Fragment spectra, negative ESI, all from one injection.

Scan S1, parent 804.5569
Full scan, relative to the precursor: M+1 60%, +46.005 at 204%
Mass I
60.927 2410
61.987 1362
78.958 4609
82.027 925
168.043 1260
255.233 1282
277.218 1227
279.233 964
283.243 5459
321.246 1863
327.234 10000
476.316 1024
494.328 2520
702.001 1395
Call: Tentative composition C46H79NO8P-. Class: Glycerophospholipids. It comes off at 9.0 min.
Peak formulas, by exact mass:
- 476.316 = C24H47NO6P-
- 327.234 = C22H31O2-
- 321.246 = C20H33O3-
- 283.243 = C21H31-
- 279.233 = C18H31O2-
- 277.218 = C18H29O2-
- 168.043 = C4H11NO4P-

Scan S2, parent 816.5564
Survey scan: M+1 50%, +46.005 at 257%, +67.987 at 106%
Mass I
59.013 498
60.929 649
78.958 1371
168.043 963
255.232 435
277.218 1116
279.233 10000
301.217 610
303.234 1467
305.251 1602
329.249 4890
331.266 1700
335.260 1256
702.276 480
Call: Tentative composition C47H79NO8P-. This ion alone may not settle the call. It comes off at 9.2 min.
Peak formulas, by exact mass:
- 335.260 = C21H35O3-
- 331.266 = C22H35O2-
- 329.249 = C22H33O2-
- 305.251 = C20H33O2-
- 303.234 = C20H31O2-
- 279.233 = C18H31O2-
- 277.218 = C18H29O2-
- 168.043 = C4H11NO4P-

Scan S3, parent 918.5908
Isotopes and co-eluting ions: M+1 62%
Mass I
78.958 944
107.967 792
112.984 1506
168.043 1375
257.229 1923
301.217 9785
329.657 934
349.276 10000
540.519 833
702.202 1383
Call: C51H85NO11P-; most likely C50H84NO9P as [M+HCOO]-. No structure assigned. It comes off at 9.2 min.
Peak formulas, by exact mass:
- 540.519 = C37H66NO-
- 349.276 = C22H37O3-
- 301.217 = C20H29O2-
- 257.229 = C19H29-
- 168.043 = C4H11NO4P-
Chance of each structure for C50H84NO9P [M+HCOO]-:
- CCC=CCC=CCC=CCC=CCC=CCCCC(=O)OC(COC(=O)CCCCCCCCCCc1oc(CCCCC)c(C)c1C)COP(=O)([O-])OCC[N+](C)(C)C (in silico) (7%)
- CCC=CCC=CCC=CCC=CCC=CCCCC(=O)OCC(COP(=O)([O-])OCC[N+](C)(C)C)OC(=O)CCCCCCCCCCc1oc(CCCCC)c(C)c1C (in silico) (4%)
- not listed (89%)

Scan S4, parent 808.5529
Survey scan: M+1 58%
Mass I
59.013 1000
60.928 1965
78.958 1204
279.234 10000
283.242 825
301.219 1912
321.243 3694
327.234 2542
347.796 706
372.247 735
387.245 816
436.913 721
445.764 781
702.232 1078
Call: Tentative composition C45H79NO9P-. This ion alone may not settle the call. It comes off at 9.2 min.
Peak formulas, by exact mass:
- 327.234 = C22H31O2-
- 301.219 = C20H29O2-
- 279.234 = C18H31O2-

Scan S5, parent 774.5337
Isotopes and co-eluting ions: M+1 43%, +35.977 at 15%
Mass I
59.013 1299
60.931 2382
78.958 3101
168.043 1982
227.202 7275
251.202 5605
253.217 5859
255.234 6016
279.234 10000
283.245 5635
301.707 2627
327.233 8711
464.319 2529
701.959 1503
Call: Likely the lipid PC 32:2 (C40H76NO8P, [M+HCOO]-). A better scan would help confirm this. It comes off at 9.2 min.
Peak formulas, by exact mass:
- 283.245 = C21H31-
- 279.234 = C18H31O2-
- 255.234 = C16H31O2-
- 253.217 = C16H29O2-
- 251.202 = C16H27O2-
- 227.202 = C14H27O2-
- 168.043 = C4H11NO4P-

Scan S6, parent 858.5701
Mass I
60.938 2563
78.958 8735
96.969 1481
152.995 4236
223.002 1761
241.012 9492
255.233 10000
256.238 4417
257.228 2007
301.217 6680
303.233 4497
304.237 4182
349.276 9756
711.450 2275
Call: Tentative composition C49H81NO9P-. This ion alone may not settle the call. The spectrum may be mixed. It comes off at 9.2 min.
Peak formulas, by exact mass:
- 349.276 = C22H37O3-
- 303.233 = C20H31O2-
- 257.228 = C19H29-
- 255.233 = C16H31O2-
- 241.012 = C6H10O8P-
- 223.002 = C6H8O7P-
- 152.995 = C3H6O5P-

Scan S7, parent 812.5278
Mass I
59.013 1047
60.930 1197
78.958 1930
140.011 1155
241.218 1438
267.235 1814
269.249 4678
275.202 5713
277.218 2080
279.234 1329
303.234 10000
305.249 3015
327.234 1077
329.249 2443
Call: Tentatively PE-NMe2(18:3(6Z,9Z,12Z)/22:6(4Z,7Z,10Z,13Z,16Z,19Z)), CCC=CCC=CCC=CCC=CCC=CCC=CCCC(=O)OC(COC(=O)CCCCC=CCC=CCC=CCCCCC)COP(=O)(O)OCCN(C)C or a related isomer (C47H76NO8P, [M-H]-). Class: Glycerophospholipids. The spectrum may be mixed. It comes off at 9.2 min.
Peak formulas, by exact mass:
- 329.249 = C22H33O2-
- 327.234 = C22H31O2-
- 305.249 = C20H33O2-
- 303.234 = C20H31O2-
- 279.234 = C18H31O2-
- 277.218 = C18H29O2-
- 275.202 = C18H27O2-
- 269.249 = C17H33O2-
- 267.235 = C17H31O2-
- 241.218 = C15H29O2-
- 140.011 = C6H4O4-•

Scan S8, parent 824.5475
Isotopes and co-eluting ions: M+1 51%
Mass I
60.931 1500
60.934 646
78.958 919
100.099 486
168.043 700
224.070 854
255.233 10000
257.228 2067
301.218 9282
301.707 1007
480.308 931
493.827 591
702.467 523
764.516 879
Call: Tentatively the lipid PC 36:5 (C44H78NO8P, [M+HCOO]-). It comes off at 9.3 min.
Peak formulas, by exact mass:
- 301.218 = C20H29O2-
- 257.228 = C19H29-
- 255.233 = C16H31O2-
- 224.070 = C7H15NO5P-
- 168.043 = C4H11NO4P-

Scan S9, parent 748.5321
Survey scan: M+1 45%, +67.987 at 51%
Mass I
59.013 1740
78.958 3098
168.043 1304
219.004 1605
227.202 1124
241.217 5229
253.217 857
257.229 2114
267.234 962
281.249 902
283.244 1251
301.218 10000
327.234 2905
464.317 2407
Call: C43H75NO7P-; most likely C43H76NO7P as [M-H]-. No structure assigned. Class: Glycerophospholipids. It comes off at 9.3 min.
Peak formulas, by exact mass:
- 464.317 = C23H47NO6P-
- 327.234 = C22H31O2-
- 301.218 = C20H29O2-
- 283.244 = C21H31-
- 281.249 = C18H33O2-
- 267.234 = C17H31O2-
- 257.229 = C19H29-
- 241.217 = C15H29O2-
- 227.202 = C14H27O2-
- 168.043 = C4H11NO4P-

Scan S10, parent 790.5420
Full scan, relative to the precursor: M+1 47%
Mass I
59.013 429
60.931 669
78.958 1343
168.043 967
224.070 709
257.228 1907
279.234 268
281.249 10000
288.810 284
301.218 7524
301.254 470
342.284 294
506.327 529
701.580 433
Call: C45H77NO8P-; most likely C45H78NO8P as [M-H]-. No structure assigned. Class: Glycerophospholipids. It comes off at 9.3 min.
Peak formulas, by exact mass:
- 506.327 = C25H49NO7P-
- 301.254 = C21H33O-
- 301.218 = C20H29O2-
- 281.249 = C18H33O2-
- 257.228 = C19H29-
- 224.070 = C7H15NO5P-
Chance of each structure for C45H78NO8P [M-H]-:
- PE-NMe2(18:1(11Z)/20:5(5Z,8Z,11Z,14Z,17Z)), CCC=CCC=CCC=CCC=CCC=CCCCC(=O)OC(COC(=O)CCCCCCCCCC=CCCCCCC)COP(=O)(O)OCCN(C)C (30%)
- PE-NMe2(20:5(5Z,8Z,11Z,14Z,17Z)/18:1(9Z)), CCC=CCC=CCC=CCC=CCC=CCCCC(=O)OCC(COP(=O)(O)OCCN(C)C)OC(=O)CCCCCCCC=CCCCCCCCC (17%)
- not listed (53%)

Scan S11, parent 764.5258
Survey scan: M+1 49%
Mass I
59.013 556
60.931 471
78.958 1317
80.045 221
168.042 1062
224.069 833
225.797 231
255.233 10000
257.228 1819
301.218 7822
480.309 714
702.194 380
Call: Tentatively CCC=CCC=CCC=CCC=CCC=CCCCC(=O)OCC(COP(=O)(O)OCCN(C)C)OC(=O)CCCCCCCCCCCCCCC or a related isomer (C43H76NO8P, [M-H]-). Class: Glycerophospholipids. It comes off at 9.3 min.
Peak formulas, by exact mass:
- 301.218 = C20H29O2-
- 257.228 = C19H29-
- 255.233 = C16H31O2-
- 224.069 = C7H15NO5P-
Chance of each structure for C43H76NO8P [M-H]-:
- CCC=CCC=CCC=CCC=CCC=CCCCC(=O)OC(COC(=O)CCCCCCCCCCCCCCC)COP(=O)(O)OCCN(C)C (18%)
- CCC=CCC=CCC=CCC=CCC=CCCCC(=O)OCC(COP(=O)(O)OCCN(C)C)OC(=O)CCCCCCCCCCCCCCC (18%)
- CCC=CCC=CCC=CCC=CCCCCC(=O)OCC(COP(=O)(O)OCCN(C)C)OC(=O)CCCCCCCC=CCCCCCCCC (3%)
- not listed (61%)

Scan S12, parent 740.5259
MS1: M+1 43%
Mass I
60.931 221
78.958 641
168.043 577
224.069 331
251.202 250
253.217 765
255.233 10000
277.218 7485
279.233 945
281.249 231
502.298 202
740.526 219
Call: C41H75NO8P-; most likely C41H76NO8P as [M-H]-. No structure assigned. Class: Glycerophospholipids. It comes off at 9.3 min.
Peak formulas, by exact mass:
- 740.526 = precursor
- 279.233 = C18H31O2-
- 277.218 = C18H29O2-
- 255.233 = C16H31O2-
- 168.043 = C4H11NO4P-
Chance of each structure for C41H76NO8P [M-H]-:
- CCC=CCC=CCC=CCCCCCCCC(=O)OCC(COP(=O)(O)OCCN(C)C)OC(=O)CCCCCCCCCCCCCCC (19%)
- CCC=CCC=CCC=CCCCCCCCC(=O)OC(COC(=O)CCCCCCCCCCCCCCC)COP(=O)(O)OCCN(C)C (18%)
- not listed (63%)

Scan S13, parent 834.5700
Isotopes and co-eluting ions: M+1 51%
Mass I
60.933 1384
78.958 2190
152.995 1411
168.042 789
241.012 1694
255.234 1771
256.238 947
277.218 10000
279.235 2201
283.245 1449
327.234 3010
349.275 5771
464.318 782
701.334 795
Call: Tentatively the lipid PE O-40:7 (C45H78NO7P, [M+CH3COO]-). This ion alone may not settle the call. It comes off at 9.3 min.
Peak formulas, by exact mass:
- 349.275 = C22H37O3-
- 327.234 = C22H31O2-
- 283.245 = C21H31-
- 279.235 = C18H31O2-
- 277.218 = C18H29O2-
- 255.234 = C16H31O2-
- 241.012 = C6H10O8P-
- 152.995 = C3H6O5P-

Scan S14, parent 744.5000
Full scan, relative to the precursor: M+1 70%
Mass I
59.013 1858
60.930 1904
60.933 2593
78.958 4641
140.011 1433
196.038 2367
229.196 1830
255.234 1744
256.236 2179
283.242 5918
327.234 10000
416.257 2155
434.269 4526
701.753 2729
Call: Tentative composition C43H71NO7P-. This ion alone may not settle the call. It comes off at 9.4 min.

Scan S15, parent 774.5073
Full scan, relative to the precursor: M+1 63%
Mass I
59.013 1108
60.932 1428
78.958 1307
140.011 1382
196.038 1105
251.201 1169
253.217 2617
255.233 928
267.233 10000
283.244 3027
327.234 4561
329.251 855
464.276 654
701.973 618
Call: Tentative composition C42H74NNaO8P-. It comes off at 9.4 min.
Peak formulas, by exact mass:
- 464.276 = C20H44NNaO7P-
- 327.234 = C22H31O2-
- 283.244 = C21H31-
- 267.233 = C17H31O2-
- 255.233 = C16H31O2-
- 253.217 = C14H30NaO2-
- 251.201 = C14H28NaO2-
- 140.011 = C6H4O4-•

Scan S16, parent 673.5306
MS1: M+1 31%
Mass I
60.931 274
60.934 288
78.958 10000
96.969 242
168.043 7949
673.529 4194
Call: Tentative composition C37H74N2O6P-. It comes off at 9.4 min.

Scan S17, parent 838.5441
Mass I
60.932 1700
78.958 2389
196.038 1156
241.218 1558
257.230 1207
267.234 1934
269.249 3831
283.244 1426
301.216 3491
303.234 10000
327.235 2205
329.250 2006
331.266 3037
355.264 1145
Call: C49H77NO8P-; most likely C49H78NO8P as [M-H]-. No structure assigned. Class: Glycerophospholipids. A better scan would help confirm this. The spectrum may be mixed. It comes off at 9.5 min.
Peak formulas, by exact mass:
- 331.266 = C22H35O2-
- 329.250 = C22H33O2-
- 327.235 = C22H31O2-
- 303.234 = C20H31O2-
- 283.244 = C21H31-
- 269.249 = C17H33O2-
- 267.234 = C17H31O2-
- 241.218 = C15H29O2-
- 196.038 = C5H11NO5P-

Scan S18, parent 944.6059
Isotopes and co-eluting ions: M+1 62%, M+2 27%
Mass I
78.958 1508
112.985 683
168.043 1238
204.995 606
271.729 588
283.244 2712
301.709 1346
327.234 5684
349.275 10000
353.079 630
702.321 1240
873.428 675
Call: Tentative composition C53H87NO11P-. It comes off at 9.5 min.
Peak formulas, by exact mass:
- 702.321 = C37H51O11P-•
- 349.275 = C22H37O3-
- 327.234 = C22H31O2-
- 283.244 = C21H31-
- 168.043 = C4H11NO4P-
Chance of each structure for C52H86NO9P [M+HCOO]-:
- CCC=CCC=CCC=CCC=CCC=CCC=CCCC(=O)OC(COC(=O)CCCCCCCCCCc1oc(CCCCC)c(C)c1C)COP(=O)([O-])OCC[N+](C)(C)C (in silico) (9%)
- CCC=CCC=CCC=CCC=CCC=CCC=CCCC(=O)OCC(COP(=O)([O-])OCC[N+](C)(C)C)OC(=O)CCCCCCCCCCc1oc(CCCCC)c(C)c1C (in silico) (8%)
- not listed (83%)

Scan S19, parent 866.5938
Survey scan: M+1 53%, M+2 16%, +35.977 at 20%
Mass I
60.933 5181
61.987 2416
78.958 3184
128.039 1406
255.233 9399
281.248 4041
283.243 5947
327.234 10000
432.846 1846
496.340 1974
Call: Tentative composition C48H85NO10P-. This spectrum alone may not be enough to confirm it. It comes off at 9.5 min.
Peak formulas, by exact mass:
- 327.234 = C22H31O2-
- 283.243 = C21H31-
- 255.233 = C16H31O2-

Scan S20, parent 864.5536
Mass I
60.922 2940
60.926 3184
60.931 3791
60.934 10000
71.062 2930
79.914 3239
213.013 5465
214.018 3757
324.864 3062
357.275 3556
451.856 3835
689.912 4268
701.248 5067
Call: Tentative composition C51H79NO8P-. A better scan would help confirm this. The spectrum may be mixed. It comes off at 9.6 min.

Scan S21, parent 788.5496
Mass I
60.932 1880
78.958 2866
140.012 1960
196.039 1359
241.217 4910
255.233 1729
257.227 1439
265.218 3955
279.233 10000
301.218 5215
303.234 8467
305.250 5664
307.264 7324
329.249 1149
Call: Tentative composition C42H79NO10P-. The spectrum may be mixed. It comes off at 9.7 min.
Peak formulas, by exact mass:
- 329.249 = C22H33O2-
- 307.264 = C20H35O2-
- 305.250 = C20H33O2-
- 303.234 = C20H31O2-
- 301.218 = C20H29O2-
- 279.233 = C18H31O2-
- 265.218 = C17H29O2-
- 255.233 = C16H31O2-
- 196.039 = C5H11NO5P-
- 140.012 = C2H7NO4P-

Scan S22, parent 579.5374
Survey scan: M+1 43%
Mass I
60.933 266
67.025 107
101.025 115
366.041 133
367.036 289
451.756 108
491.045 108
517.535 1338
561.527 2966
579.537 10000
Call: C37H71O4-; most likely C37H72O4 as [M-H]-. No structure assigned. Class: Fatty Acyls. It comes off at 9.7 min.
Peak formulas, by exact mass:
- 579.537 = precursor
- 561.527 = C37H69O3- loss of H2O
- 517.535 = C36H69O- loss of CH2O3

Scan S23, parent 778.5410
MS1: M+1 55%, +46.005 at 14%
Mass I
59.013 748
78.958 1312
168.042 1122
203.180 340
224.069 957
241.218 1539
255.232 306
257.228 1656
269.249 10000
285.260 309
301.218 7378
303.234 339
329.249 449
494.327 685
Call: C44H77NO8P-; most likely C44H78NO8P as [M-H]-. No structure assigned. Class: Glycerophospholipids. It comes off at 9.7 min.
Peak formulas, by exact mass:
- 494.327 = C24H49NO7P-
- 329.249 = C22H33O2-
- 301.218 = C20H29O2-
- 269.249 = C17H33O2-
- 257.228 = C19H29-
- 241.218 = C15H29O2-
- 224.069 = C7H15NO5P-

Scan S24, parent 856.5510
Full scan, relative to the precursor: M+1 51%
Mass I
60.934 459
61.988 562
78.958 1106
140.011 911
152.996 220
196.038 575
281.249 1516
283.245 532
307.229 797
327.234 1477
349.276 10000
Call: Tentative composition C49H79NO9P-. It comes off at 9.7 min.
Peak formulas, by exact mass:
- 349.276 = C22H37O3-
- 327.234 = C22H31O2-
- 307.229 = C19H31O3-
- 283.245 = C21H31-
- 281.249 = C18H33O2-
Chance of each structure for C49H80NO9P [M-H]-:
- CCC=CCC=CCC=CCC=CCC=CCC=CCCC(=O)OCC(COP(=O)(O)OCCN)OC(=O)CCCCCCCCCCc1oc(CCCCC)c(C)c1C (in silico) (9%)
- CCC=CCC=CCC=CCC=CCC=CCC=CCCC(=O)OC(COC(=O)CCCCCCCCCCc1oc(CCCCC)c(C)c1C)COP(=O)(O)OCCN (in silico) (6%)
- not listed (85%)

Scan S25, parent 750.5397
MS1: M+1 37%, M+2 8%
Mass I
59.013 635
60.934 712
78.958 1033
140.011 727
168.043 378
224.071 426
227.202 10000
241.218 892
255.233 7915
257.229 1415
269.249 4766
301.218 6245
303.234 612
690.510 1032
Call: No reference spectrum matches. Formula: undetermined. It comes off at 9.8 min.

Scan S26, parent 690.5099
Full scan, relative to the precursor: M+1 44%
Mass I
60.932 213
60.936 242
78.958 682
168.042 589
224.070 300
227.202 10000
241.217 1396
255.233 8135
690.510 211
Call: Tentatively the lipid PE 32:0 (C37H74NO8P, [M-H]-). It comes off at 9.8 min.
Peak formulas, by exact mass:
- 690.510 = precursor
- 255.233 = C16H31O2-
- 241.217 = C15H29O2-
- 227.202 = C14H27O2-

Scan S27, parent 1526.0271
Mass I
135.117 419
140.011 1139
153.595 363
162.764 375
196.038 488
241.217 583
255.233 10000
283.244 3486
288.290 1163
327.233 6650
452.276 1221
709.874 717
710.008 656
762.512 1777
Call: Likely the lipid PE 38:6 (C43H74NO8P, [2M-H]-). This ion alone may not settle the call. It comes off at 9.8 min.
Peak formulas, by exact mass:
- 255.233 = C16H31O2-
- 140.011 = C6H4O4-•

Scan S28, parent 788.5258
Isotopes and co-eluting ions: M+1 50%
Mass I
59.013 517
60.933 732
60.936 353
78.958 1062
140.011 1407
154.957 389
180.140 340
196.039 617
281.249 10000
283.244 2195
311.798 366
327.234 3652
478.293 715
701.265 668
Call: C43H76NNaO8P-; most likely C43H78NO8P as [M+Na-2H]-. No structure assigned. This ion alone may not settle the call. It comes off at 9.8 min.
Peak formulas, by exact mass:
- 478.293 = C21H46NNaO7P-
- 327.234 = C22H31O2-
- 283.244 = C21H31-
- 281.249 = C18H33O2-
- 140.011 = C6H4O4-•

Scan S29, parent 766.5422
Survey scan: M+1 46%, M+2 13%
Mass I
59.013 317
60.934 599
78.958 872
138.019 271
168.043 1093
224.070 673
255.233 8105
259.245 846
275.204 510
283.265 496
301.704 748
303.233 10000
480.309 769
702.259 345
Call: Tentatively CCC=CCC=CCC=CCC=CCCCCCCC(=O)OCC(COP(=O)(O)OCCN(C)C)OC(=O)CCCCCCCCCCCCCCC or a related isomer (C43H78NO8P, [M-H]-). Class: Glycerophospholipids. It comes off at 9.8 min.
Peak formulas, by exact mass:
- 303.233 = C20H31O2-
- 283.265 = C18H35O2-
- 255.233 = C16H31O2-
- 224.070 = C7H15NO5P-
- 168.043 = C8H8O4-•
Chance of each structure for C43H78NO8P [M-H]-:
- CCCCCC=CCC=CCC=CCC=CCCCC(=O)OC(COC(=O)CCCCCCCCCCCCCCC)COP(=O)(O)OCCN(C)C (17%)
- CCC=CCC=CCC=CCC=CCCCCCCC(=O)OCC(COP(=O)(O)OCCN(C)C)OC(=O)CCCCCCCCCCCCCCC (6%)
- not listed (77%)

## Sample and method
Species: Danio rerio
Acquired on: Thermo Q Exactive HF-X Orbitrap
Study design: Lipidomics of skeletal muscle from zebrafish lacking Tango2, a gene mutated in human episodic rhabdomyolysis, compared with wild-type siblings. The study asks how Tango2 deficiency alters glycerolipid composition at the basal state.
Run details: genotype: wild type; time: 4 weeks; material: muscle; method: reversed phase C18, positive/negative switching, lipidomics; chromatography: Reversed phase; ACQUITY UPLC BEH C18 (100 x 2.1mm,1.7um)
Data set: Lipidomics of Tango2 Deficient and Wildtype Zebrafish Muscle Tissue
